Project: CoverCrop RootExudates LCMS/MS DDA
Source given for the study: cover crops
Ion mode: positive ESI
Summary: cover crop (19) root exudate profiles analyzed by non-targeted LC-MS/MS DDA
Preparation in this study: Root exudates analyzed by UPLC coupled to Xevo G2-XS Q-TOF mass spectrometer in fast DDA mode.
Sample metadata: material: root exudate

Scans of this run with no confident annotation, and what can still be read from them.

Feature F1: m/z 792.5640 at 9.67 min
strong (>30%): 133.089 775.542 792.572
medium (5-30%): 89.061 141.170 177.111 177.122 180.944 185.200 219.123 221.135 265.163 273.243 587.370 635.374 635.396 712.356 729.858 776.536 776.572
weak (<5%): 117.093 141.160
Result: Tentative composition C38H82NO15+. Confidence 0.85.
Fragment ions: 89.061 C4H9O2+; 177.111 C8H17O4+; 219.123 C10H19O5+; 265.163 C12H25O6+; 273.243 C16H33O3+; 775.542 C38H79O15+; 776.536 C37H78NO15+; 792.572 C38H82NO15+ precursor

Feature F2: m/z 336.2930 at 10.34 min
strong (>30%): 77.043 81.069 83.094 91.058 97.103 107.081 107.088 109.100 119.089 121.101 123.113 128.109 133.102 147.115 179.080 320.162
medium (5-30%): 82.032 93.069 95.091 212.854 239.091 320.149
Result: Tentative composition C21H38NO2+.

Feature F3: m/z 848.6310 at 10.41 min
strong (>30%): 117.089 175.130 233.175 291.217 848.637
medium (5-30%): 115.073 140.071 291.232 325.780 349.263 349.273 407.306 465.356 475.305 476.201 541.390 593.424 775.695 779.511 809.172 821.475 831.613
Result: Tentative composition C42H90NO15+.

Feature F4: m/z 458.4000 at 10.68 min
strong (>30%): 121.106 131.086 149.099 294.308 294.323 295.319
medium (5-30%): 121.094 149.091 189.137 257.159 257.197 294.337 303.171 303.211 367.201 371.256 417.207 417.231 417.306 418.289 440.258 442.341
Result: Tentative composition C30H52NO2+. Much of the strong signal is not assigned to this ion.

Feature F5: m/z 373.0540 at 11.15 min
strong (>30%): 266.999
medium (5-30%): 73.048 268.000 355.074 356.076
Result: Reads as siloxane background ion. Confidence 0.95.

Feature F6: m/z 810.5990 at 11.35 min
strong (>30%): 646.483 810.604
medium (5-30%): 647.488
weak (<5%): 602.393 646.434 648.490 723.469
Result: Tentatively the lipid PC 38:4 (C46H85NO8P, [M]+). Confidence 0.53.
Fragment ions: 646.483 C35H69NO7P+; 810.604 C46H85NO8P+ precursor

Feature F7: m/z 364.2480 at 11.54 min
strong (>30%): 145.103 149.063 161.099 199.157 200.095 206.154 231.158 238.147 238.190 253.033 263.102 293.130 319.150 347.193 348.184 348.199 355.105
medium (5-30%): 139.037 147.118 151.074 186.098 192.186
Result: Tentative composition C21H34NO4+.

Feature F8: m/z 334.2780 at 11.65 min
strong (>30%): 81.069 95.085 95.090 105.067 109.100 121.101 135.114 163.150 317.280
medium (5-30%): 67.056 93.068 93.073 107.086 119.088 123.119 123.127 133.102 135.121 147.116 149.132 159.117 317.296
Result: Tentative composition C21H36NO2+. Confidence 0.69.
Fragment ions: 67.056 C5H7+; 81.069 C6H9+; 93.068 C7H9+; 95.085 C7H11+; 107.086 C8H11+; 109.100 C8H13+; 121.101 C9H13+; 133.102 C10H13+; 147.116 C11H15+; 149.132 C11H17+; 159.117 C12H15+
Candidates for C21H32O2 [M+NH4]+, with the chance of each: pregnenolone, CC(=O)C1CCC2C3CC=C4CC(O)CCC4(C)C3CCC12C (7%); 5beta-pregnan-3,20-dione, CC(=O)C1CCC2C3CCC4CC(=O)CCC4(C)C3CCC12C (4%); other (89%)
